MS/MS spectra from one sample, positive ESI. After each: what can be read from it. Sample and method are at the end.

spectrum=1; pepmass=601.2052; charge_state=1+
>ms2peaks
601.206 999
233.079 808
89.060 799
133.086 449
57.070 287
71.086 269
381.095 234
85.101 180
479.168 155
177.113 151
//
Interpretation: Likely formula C32H34O10 ([M+Na]+, ion C32H34NaO10+). Another ion of the same compound would help confirm this. RT 4.4 min.
Peaks:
  601.206 C32H34NaO10+ precursor
  233.079 C11H14NaO4+
  177.113 C8H17O4+
  133.086 C6H13O3+
  89.060 C4H9O2+
  85.101 C6H13+
  71.086 C5H11+
  57.070 C4H9+

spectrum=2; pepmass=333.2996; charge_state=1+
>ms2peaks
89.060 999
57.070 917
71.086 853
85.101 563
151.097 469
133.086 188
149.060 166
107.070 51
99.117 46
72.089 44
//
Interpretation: Tentatively 2-[2-(2-tridecoxyethoxy)ethoxy]ethanol, CCCCCCCCCCCCCOCCOCCOCCO or a related isomer (C19H40O4, [M+H]+). Class: Organooxygen compounds. RT 4.6 min.
Peaks:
  151.097 C6H15O4+ (C13H26 lost)
  107.070 C4H11O3+
  99.117 C7H15+
  85.101 C6H13+
  71.086 C5H11+
  57.070 C4H9+
Chance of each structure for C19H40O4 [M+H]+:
  2-[2-(2-tridecoxyethoxy)ethoxy]ethanol, CCCCCCCCCCCCCOCCOCCOCCO (65%)
  2-[2-[2-(11-methyldodecoxy)ethoxy]ethoxy]ethanol, CC(C)CCCCCCCCCCOCCOCCOCCO (4%)
  something else (31%)

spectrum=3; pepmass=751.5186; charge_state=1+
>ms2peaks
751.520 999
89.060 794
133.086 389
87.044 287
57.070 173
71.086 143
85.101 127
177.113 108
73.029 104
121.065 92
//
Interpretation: Likely formula C37H76O13 ([M+Na]+, ion C37H76NaO13+). Class: Organooxygen compounds. Another ion of the same compound would help confirm this. RT 4.5 min.
Peaks:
  751.520 C37H76NaO13+ precursor
  177.113 C8H17O4+
  133.086 C6H13O3+
  121.065 C8H9O+
  89.060 C4H9O2+
  87.044 C4H7O2+
  85.101 C6H13+
  73.029 C3H5O2+
  71.086 C5H11+
  57.070 C4H9+

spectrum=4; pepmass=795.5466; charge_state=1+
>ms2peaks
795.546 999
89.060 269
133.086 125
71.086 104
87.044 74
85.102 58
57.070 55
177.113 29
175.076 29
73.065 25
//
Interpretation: Likely formula C39H80O14 ([M+Na]+, ion C39H80NaO14+). Class: Organooxygen compounds. Another ion of the same compound would help confirm this. RT 4.5 min.
Peaks:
  795.546 C39H80NaO14+ precursor
  177.113 C8H17O4+
  175.076 C11H11O2+
  133.086 C6H13O3+
  89.060 C4H9O2+
  87.044 C4H7O2+
  85.102 C6H13+
  73.065 C4H9O+
  71.086 C5H11+
  57.070 C4H9+

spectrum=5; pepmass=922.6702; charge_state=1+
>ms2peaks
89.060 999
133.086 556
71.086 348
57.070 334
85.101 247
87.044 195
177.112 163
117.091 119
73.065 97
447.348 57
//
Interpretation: Tentatively CCCCCCCCCCCCCOCCOCCOCCOCCOCCOCCOCCOCCOCCOCCOCCOCCOCCOCCOCCOCCO or a related isomer (C45H92O17, [M+NH4]+). RT 4.5 min.
Peaks:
  447.348 C28H47O4+
  177.112 C8H17O4+
  133.086 C6H13O3+
  117.091 C6H13O2+
  89.060 C4H9O2+
  87.044 C4H7O2+
  85.101 C6H13+
  73.065 C4H9O+
  71.086 C5H11+
  57.070 C4H9+
Chance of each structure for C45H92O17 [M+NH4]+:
  CCCCCCCCCCCCCOCCOCCOCCOCCOCCOCCOCCOCCOCCOCCOCCOCCOCCOCCOCCOCCO (33%)
  CC(C)CCCCCCCCCCOCCOCCOCCOCCOCCOCCOCCOCCOCCOCCOCCOCCOCCOCCOCCOCCO (9%)
  something else (58%)

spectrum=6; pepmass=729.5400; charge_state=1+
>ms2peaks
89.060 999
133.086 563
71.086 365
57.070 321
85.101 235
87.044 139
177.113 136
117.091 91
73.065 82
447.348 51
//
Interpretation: Tentative composition C37H77O13+. RT 4.6 min.
Peaks:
  177.113 C8H17O4+
  133.086 C6H13O3+
  117.091 C6H13O2+
  89.060 C4H9O2+
  87.044 C4H7O2+
  85.101 C6H13+
  73.065 C4H9O+
  71.086 C5H11+
  57.070 C4H9+
Chance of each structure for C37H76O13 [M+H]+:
  CCCCCCCCCCCCCOCCOCCOCCOCCOCCOCCOCCOCCOCCOCCOCCOCCO (26%)
  CCCCCCC(CCCCC)COCCOCCOCCOCCOCCOCCOCCOCCOCCOCCOCCOCCO (3%)
  something else (71%)

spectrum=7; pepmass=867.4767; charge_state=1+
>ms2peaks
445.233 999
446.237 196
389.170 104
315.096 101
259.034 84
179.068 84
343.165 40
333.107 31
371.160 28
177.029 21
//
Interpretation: Tentative composition C40H78NaO14P2+. RT 4.6 min.
Peaks:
  315.096 C12H21NaO6P+
  259.034 C8H13NaO6P+
  179.068 C8H12NaO3+

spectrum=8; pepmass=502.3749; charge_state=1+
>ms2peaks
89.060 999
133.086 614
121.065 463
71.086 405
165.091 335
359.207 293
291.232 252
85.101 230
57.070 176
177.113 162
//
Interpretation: Tentatively CCCCCCCCCc1ccc(OCCOCCOCCOCCOCCOCCO)cc1 or a related isomer (C27H48O7, [M+NH4]+). Class: Benzene and substituted derivatives. RT 4.5 min.
Peaks:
  359.207 C18H31O7+ (C9H21N lost)
  165.091 C10H13O2+
  121.065 C8H9O+
  85.101 C6H13+
  71.086 C5H11+
  57.070 C4H9+
Chance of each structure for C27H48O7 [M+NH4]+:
  CCCCCCC(C)(C)c1ccc(OCCOCCOCCOCCOCCOCCO)cc1 (21%)
  CCCCCCCCCc1ccc(OCCOCCOCCOCCOCCOCCO)cc1 (14%)
  something else (65%)

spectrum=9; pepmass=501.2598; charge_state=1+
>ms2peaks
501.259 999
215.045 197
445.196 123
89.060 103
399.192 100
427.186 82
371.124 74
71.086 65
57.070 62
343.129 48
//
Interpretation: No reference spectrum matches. Candidate ion formulas, none certain: C27H37N2O7+ (score 0.14, explains 86%). Losses from the precursor: C4H8 to 445.196. Small ions: 89.060 C4H9O2+, 71.086 C5H11+, 57.070 C4H9+. Possible markers: 89.060 (polyethylene glycol unit). RT 4.6 min.

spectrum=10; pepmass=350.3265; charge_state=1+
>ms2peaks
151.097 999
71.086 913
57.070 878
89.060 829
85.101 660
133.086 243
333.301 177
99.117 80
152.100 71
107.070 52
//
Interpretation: Tentatively 2-[2-(2-tridecoxyethoxy)ethoxy]ethanol, CCCCCCCCCCCCCOCCOCCOCCO or a related isomer (C19H40O4, [M+NH4]+). Class: Organooxygen compounds. RT 4.6 min.
Peaks:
  333.301 C19H41O4+ (NH3 lost)
  151.097 C6H15O4+ (C13H29N lost)
  107.070 C4H11O3+
  99.117 C7H15+
  85.101 C6H13+
  71.086 C5H11+
  57.070 C4H9+
Chance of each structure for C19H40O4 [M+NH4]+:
  2-[2-(2-tridecoxyethoxy)ethoxy]ethanol, CCCCCCCCCCCCCOCCOCCOCCO (59%)
  2-[2-[2-(11-methyldodecoxy)ethoxy]ethoxy]ethanol, CC(C)CCCCCCCCCCOCCOCCOCCO (7%)
  something else (34%)

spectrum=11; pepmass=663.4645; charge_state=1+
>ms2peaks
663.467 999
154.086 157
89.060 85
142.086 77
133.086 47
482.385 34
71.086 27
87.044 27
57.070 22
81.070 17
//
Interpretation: Tentative composition C33H68NaO11+. Another ion of the same compound would help confirm this. RT 4.5 min.

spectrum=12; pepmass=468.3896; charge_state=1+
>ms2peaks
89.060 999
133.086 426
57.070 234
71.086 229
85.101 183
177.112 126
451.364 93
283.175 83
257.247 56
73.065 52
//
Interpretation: Tentatively Hexaethylene glycol monododecyl ether, CCCCCCCCCCCCOCCOCCOCCOCCOCCOCCO or a related isomer (C24H50O7, [M+NH4]+). Class: Organooxygen compounds. RT 4.6 min.
Peaks:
  451.364 C24H51O7+ (NH3 lost)
  283.175 C12H27O7+ (C12H27N lost)
  257.247 C16H33O2+
  85.101 C6H13+
  73.065 C4H9O+
  71.086 C5H11+
  57.070 C4H9+
Chance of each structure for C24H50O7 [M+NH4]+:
  Hexaethylene glycol monododecyl ether, CCCCCCCCCCCCOCCOCCOCCOCCOCCOCCO (57%)
  something else (43%)

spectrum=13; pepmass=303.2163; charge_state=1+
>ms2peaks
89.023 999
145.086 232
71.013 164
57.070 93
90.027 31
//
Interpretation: [M+H]+ of C16H30O5; best candidate, uncertain: dibutyl 2-butoxybutanedioate, CCCCOC(=O)CC(OCCCC)C(=O)OCCCC. RT 4.6 min.
Peaks:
  145.086 C7H13O3+ (C9H18O2 lost)
  89.023 C3H5O3+
  71.013 C3H3O2+
  57.070 C4H9+
Chance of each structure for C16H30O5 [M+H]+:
  dibutyl 2-butoxybutanedioate, CCCCOC(=O)CC(OCCCC)C(=O)OCCCC (60%)
  bis(2-methylpropyl) 2-(2-methylpropoxy)butanedioate, CC(C)COC(=O)CC(OCC(C)C)C(=O)OCC(C)C (9%)
  something else (31%)

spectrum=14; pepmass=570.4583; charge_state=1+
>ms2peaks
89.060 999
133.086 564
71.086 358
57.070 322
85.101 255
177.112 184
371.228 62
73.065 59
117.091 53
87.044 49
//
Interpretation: Tentatively CCCCCCCCCCCCCOCCOCCOCCOCCOCCOCCOCCOCCO or a related isomer (C29H60O9, [M+NH4]+). Class: Organooxygen compounds. RT 4.7 min.
Peaks:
  371.228 C16H35O9+ (C13H29N lost)
  177.112 C8H17O4+
  133.086 C6H13O3+
  117.091 C6H13O2+
  89.060 C4H9O2+
  87.044 C4H7O2+
  85.101 C6H13+
  73.065 C4H9O+
  71.086 C5H11+
  57.070 C4H9+
Chance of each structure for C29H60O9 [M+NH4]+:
  CCCCCCCCCCCCCOCCOCCOCCOCCOCCOCCOCCOCCO (53%)
  CC(C)CCCCCCCCCCOCCOCCOCCOCCOCCOCCOCCOCCO (5%)
  CCCCCCCCCCCC(C)OCCOCCOCCOCCOCCOCCOCCOCCO (4%)
  something else (38%)

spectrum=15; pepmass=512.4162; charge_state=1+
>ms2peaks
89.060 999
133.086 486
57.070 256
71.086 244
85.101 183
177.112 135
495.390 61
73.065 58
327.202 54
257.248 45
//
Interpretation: Tentatively Dodecylheptaglycol, CCCCCCCCCCCCOCCOCCOCCOCCOCCOCCOCCO or a related isomer (C26H54O8, [M+NH4]+). Class: Organooxygen compounds. RT 4.6 min.
Peaks:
  495.390 C26H55O8+ (NH3 lost)
  327.202 C14H31O8+ (C12H27N lost)
  257.248 C16H33O2+
  177.112 C8H17O4+
  133.086 C6H13O3+
  89.060 C4H9O2+
  85.101 C6H13+
  73.065 C4H9O+
  71.086 C5H11+
  57.070 C4H9+
Chance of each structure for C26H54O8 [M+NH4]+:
  Dodecylheptaglycol, CCCCCCCCCCCCOCCOCCOCCOCCOCCOCCOCCO (54%)
  something else (46%)

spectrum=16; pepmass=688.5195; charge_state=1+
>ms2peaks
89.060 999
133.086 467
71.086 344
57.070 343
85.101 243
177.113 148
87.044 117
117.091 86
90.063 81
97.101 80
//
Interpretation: Tentatively CCCCCCCCCCCCOCCOCCOCCOCCOCCOCCOCCOCCOCCOCCOCCO or a related isomer (C34H70O12, [M+NH4]+). Class: Organooxygen compounds. RT 4.6 min.
Peaks:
  177.113 C8H17O4+
  133.086 C6H13O3+
  117.091 C6H13O2+
  97.101 C7H13+
  89.060 C4H9O2+
  87.044 C4H7O2+
  85.101 C6H13+
  71.086 C5H11+
  57.070 C4H9+
Chance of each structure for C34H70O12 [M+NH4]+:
  CCCCCCCCCCCCOCCOCCOCCOCCOCCOCCOCCOCCOCCOCCOCCO (56%)
  something else (44%)

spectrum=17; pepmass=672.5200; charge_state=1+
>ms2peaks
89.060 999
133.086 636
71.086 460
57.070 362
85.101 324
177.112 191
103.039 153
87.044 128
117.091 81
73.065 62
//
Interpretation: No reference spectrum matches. Formula: undetermined. Small ions: 103.039 C4H7O3+, 89.060 C4H9O2+, 87.044 C4H7O2+, 85.101 C6H13+, 71.086 C5H11+, 57.070 C4H9+. Possible markers: 89.060 (polyethylene glycol unit). RT 4.7 min.

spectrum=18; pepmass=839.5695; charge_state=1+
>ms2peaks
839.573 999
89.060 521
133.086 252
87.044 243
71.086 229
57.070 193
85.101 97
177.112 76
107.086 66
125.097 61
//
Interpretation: Tentative composition C41H84NaO15+. Another ion of the same compound would help confirm this. RT 4.5 min.
Peaks:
  839.573 C41H84NaO15+ precursor
  177.112 C8H17O4+
  133.086 C6H13O3+
  107.086 C8H11+
  89.060 C4H9O2+
  87.044 C4H7O2+
  85.101 C6H13+
  71.086 C5H11+
  57.070 C4H9+

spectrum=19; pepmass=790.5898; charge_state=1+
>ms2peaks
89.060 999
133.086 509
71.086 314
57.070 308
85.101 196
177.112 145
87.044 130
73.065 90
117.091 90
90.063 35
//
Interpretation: Likely formula C39H80O14 ([M+NH4]+, ion C39H84NO14+). Class: Organooxygen compounds. RT 4.6 min.
Peaks:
  177.112 C8H17O4+
  133.086 C6H13O3+
  117.091 C6H13O2+
  89.060 C4H9O2+
  87.044 C4H7O2+
  85.101 C6H13+
  73.065 C4H9O+
  71.086 C5H11+
  57.070 C4H9+
Chance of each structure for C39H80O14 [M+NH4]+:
  CCCCCCCCCCCCCOCCOCCOCCOCCOCCOCCOCCOCCOCCOCCOCCOCCOCCO (26%)
  CC(C)CCCCCCCCCCOCCOCCOCCOCCOCCOCCOCCOCCOCCOCCOCCOCCOCCO (5%)
  something else (69%)

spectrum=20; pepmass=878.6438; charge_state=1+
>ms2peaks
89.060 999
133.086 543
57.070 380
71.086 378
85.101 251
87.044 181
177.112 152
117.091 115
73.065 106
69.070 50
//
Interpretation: Tentatively CCCCCCCCCCCCCOCCOCCOCCOCCOCCOCCOCCOCCOCCOCCOCCOCCOCCOCCOCCO or a related isomer (C43H88O16, [M+NH4]+). Class: Organooxygen compounds. RT 4.5 min.
Peaks:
  177.112 C8H17O4+
  133.086 C6H13O3+
  117.091 C6H13O2+
  89.060 C4H9O2+
  87.044 C4H7O2+
  85.101 C6H13+
  73.065 C4H9O+
  71.086 C5H11+
  69.070 C5H9+
  57.070 C4H9+
Chance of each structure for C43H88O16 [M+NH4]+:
  CCCCCCCCCCCCCOCCOCCOCCOCCOCCOCCOCCOCCOCCOCCOCCOCCOCCOCCOCCO (28%)
  CC(C)CCCCCCCCCCOCCOCCOCCOCCOCCOCCOCCOCCOCCOCCOCCOCCOCCOCCOCCO (7%)
  something else (65%)

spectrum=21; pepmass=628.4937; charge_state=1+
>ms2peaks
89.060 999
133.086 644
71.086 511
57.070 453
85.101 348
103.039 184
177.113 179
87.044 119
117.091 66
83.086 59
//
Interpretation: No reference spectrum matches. Formula: undetermined. Small ions: 103.039 C4H7O3+, 89.060 C4H9O2+, 87.044 C4H7O2+, 85.101 C6H13+, 83.086 C6H11+, 71.086 C5H11+, 57.070 C4H9+. Possible markers: 89.060 (polyethylene glycol unit). RT 4.7 min.

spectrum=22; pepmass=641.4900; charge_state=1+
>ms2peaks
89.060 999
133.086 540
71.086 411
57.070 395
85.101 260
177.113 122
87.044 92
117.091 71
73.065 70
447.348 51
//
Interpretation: Tentative composition C32H69N2O10+. Another ion of the same compound would help confirm this. RT 4.5 min.
Peaks:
  177.113 C8H17O4+
  133.086 C6H13O3+
  117.091 C6H13O2+
  89.060 C4H9O2+
  87.044 C4H7O2+
  85.101 C6H13+
  73.065 C4H9O+
  71.086 C5H11+
  57.070 C4H9+

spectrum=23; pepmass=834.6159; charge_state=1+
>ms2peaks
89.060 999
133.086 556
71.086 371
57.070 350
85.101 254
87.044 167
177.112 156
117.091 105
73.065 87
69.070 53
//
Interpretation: Likely formula C41H84O15 ([M+NH4]+, ion C41H88NO15+). Class: Organooxygen compounds. RT 4.5 min.
Peaks:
  177.112 C8H17O4+
  133.086 C6H13O3+
  117.091 C6H13O2+
  89.060 C4H9O2+
  87.044 C4H7O2+
  85.101 C6H13+
  73.065 C4H9O+
  71.086 C5H11+
  69.070 C5H9+
  57.070 C4H9+
Chance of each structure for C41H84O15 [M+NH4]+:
  CCCCCCCCCCCCCOCCOCCOCCOCCOCCOCCOCCOCCOCCOCCOCCOCCOCCOCCO (28%)
  CC(C)CCCCCCCCCCOCCOCCOCCOCCOCCOCCOCCOCCOCCOCCOCCOCCOCCOCCO (6%)
  something else (66%)

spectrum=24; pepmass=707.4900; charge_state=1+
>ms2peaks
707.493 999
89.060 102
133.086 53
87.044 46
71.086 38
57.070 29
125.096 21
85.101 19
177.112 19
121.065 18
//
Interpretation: Likely formula C35H72O12 ([M+Na]+, ion C35H72NaO12+). Class: Organooxygen compounds. Another ion of the same compound would help confirm this. RT 4.5 min.
Peaks:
  707.493 C35H72NaO12+ precursor
  177.112 C8H17O4+
  133.086 C6H13O3+
  121.065 C8H9O+
  89.060 C4H9O2+
  87.044 C4H7O2+
  85.101 C6H13+
  71.086 C5H11+
  57.070 C4H9+

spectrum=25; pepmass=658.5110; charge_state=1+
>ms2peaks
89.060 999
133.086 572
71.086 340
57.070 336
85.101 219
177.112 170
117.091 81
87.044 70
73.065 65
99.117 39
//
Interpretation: Tentatively C13-Alcohol-10-ethoxylate, CCCCCCCCCCCCCOCCOCCOCCOCCOCCOCCOCCOCCOCCOCCO or a related isomer (C33H68O11, [M+NH4]+). Class: Organooxygen compounds. RT 4.7 min.
Peaks:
  177.112 C8H17O4+
  133.086 C6H13O3+
  117.091 C6H13O2+
  89.060 C4H9O2+
  87.044 C4H7O2+
  85.101 C6H13+
  73.065 C4H9O+
  71.086 C5H11+
  57.070 C4H9+
Chance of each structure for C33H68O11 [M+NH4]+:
  C13-Alcohol-10-ethoxylate, CCCCCCCCCCCCCOCCOCCOCCOCCOCCOCCOCCOCCOCCOCCO (38%)
  CC(C)CCCCCCCCCCOCCOCCOCCOCCOCCOCCOCCOCCOCCOCCO (4%)
  something else (58%)

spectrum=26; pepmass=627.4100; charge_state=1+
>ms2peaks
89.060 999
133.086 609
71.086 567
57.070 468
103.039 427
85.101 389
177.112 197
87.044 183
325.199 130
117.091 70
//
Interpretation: Tentative composition C34H59O10+. RT 4.6 min.
Peaks:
  117.091 C6H13O2+
  103.039 C4H7O3+
  87.044 C4H7O2+
  85.101 C6H13+
  71.086 C5H11+
  57.070 C4H9+

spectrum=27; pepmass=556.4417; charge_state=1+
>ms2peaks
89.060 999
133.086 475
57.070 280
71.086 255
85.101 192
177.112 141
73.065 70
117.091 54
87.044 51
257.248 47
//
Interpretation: [M+NH4]+ of C28H58O9; probably Octaethylene glycol monododecyl ether, CCCCCCCCCCCCOCCOCCOCCOCCOCCOCCOCCOCCO or a near isomer. Class: Organooxygen compounds. RT 4.6 min.
Peaks:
  257.248 C16H33O2+
  177.112 C8H17O4+
  133.086 C6H13O3+
  117.091 C6H13O2+
  89.060 C4H9O2+
  87.044 C4H7O2+
  85.101 C6H13+
  73.065 C4H9O+
  71.086 C5H11+
  57.070 C4H9+
Chance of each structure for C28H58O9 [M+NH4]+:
  Octaethylene glycol monododecyl ether, CCCCCCCCCCCCOCCOCCOCCOCCOCCOCCOCCOCCO (74%)
  something else (26%)

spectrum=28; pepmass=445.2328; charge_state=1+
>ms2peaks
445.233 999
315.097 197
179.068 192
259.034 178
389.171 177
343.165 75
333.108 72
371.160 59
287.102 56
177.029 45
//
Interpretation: [M+Na]+ of C20H39O7P; best candidate, uncertain: dibutyl 2-dibutoxyphosphorylbutanedioate, CCCCOC(=O)CC(C(=O)OCCCC)P(=O)(OCCCC)OCCCC. Class: Organic phosphonic acids and derivatives. RT 4.6 min.
Peaks:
  445.233 C20H39NaO7P+ precursor
  389.171 C16H31NaO7P+ (C4H8 lost)
  371.160 C16H29NaO6P+ (C4H10O lost)
  333.108 C12H23NaO7P+ (C8H16 lost)
  315.097 C12H21NaO6P+ (C8H18O lost)
  287.102 C11H21NaO5P+ (C9H18O2 lost)
  259.034 C8H13NaO6P+ (C12H26O lost)
  179.068 C8H12NaO3+
  177.029 C4H11NaO4P+
Chance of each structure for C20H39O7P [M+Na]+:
  dibutyl 2-dibutoxyphosphorylbutanedioate, CCCCOC(=O)CC(C(=O)OCCCC)P(=O)(OCCCC)OCCCC (54%)
  CC(C)COC(=O)CC(C(=O)OCC(C)C)P(=O)(OCC(C)C)OCC(C)C (in silico) (6%)
  something else (40%)

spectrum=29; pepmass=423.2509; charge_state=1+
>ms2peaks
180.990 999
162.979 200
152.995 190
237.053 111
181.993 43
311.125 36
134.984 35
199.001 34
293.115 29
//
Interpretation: [M+H]+ of C20H39O7P; best candidate, uncertain: dibutyl 2-dibutoxyphosphorylbutanedioate, CCCCOC(=O)CC(C(=O)OCCCC)P(=O)(OCCCC)OCCCC. Class: Organic phosphonic acids and derivatives. RT 4.6 min.
Peaks:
  237.053 C8H14O6P+ (C12H26O lost)
  180.990 C4H6O6P+
  162.979 C4H4O5P+
  152.995 C3H6O5P+
Chance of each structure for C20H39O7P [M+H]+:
  dibutyl 2-dibutoxyphosphorylbutanedioate, CCCCOC(=O)CC(C(=O)OCCCC)P(=O)(OCCCC)OCCCC (63%)
  something else (37%)

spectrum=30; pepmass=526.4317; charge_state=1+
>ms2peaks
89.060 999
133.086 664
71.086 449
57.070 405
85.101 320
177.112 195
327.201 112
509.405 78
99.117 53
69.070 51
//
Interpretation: Tentatively CCCCCCCCCCCCCOCCOCCOCCOCCOCCOCCOCCO or a related isomer (C27H56O8, [M+NH4]+). Class: Organooxygen compounds. RT 4.5 min.
Peaks:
  509.405 C27H57O8+ (NH3 lost)
  327.201 C14H31O8+ (C13H29N lost)
  99.117 C7H15+
  85.101 C6H13+
  71.086 C5H11+
  69.070 C5H9+
  57.070 C4H9+
Chance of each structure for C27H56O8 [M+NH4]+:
  CCCCCCCCCCCCCOCCOCCOCCOCCOCCOCCOCCO (69%)
  CC(C)CCCCCCCCCCOCCOCCOCCOCCOCCOCCOCCO (4%)
  something else (27%)

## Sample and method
Sample origin: Homo sapiens
Acquired on: Q Exactive
Sample metadata: material: arm skin swab; extract: ethanol-water (9:1); time: day 4; method: C18 reverse phase, positive ESI, Q Exactive
Tags: SEED, untargeted metabolomics, fecal
Repository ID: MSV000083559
